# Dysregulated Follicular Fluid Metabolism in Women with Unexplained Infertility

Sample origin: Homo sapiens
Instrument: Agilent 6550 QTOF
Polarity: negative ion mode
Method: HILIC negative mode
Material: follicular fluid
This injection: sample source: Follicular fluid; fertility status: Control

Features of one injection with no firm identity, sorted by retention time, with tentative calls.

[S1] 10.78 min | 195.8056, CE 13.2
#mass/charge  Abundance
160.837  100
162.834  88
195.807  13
Likely inorganic or metal-containing ion. (p = 0.80)

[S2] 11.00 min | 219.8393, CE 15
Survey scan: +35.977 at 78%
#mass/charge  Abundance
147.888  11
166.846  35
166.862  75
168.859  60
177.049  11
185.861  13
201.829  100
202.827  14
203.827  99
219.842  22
Likely inorganic or metal-containing ion. (p = 0.80)

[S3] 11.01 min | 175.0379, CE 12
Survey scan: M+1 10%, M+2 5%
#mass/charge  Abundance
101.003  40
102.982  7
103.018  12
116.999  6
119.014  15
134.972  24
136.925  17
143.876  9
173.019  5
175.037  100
Tentative composition C10H7O3-. A better scan would help confirm this.

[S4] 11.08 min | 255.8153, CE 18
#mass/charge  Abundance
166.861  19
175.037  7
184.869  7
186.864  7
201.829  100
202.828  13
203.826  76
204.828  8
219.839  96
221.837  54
Likely inorganic or metal-containing ion. (p = 0.80)

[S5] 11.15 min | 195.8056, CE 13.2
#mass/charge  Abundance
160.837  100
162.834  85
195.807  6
Likely inorganic or metal-containing ion. (p = 0.80)

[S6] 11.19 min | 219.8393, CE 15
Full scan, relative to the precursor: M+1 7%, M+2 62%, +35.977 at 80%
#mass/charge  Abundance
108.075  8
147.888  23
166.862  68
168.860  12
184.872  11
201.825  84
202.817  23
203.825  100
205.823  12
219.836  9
Likely inorganic or metal-containing ion. (p = 0.80)

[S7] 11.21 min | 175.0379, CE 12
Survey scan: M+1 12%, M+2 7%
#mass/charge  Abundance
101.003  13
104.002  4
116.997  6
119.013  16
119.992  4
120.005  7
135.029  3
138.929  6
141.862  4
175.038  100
Tentative composition C10H7O3-. A better scan would help confirm this.

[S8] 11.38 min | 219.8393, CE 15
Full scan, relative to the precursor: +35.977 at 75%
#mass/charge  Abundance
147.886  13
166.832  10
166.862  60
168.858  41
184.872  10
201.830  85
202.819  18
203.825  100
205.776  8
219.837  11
Likely inorganic or metal-containing ion. (p = 0.80)
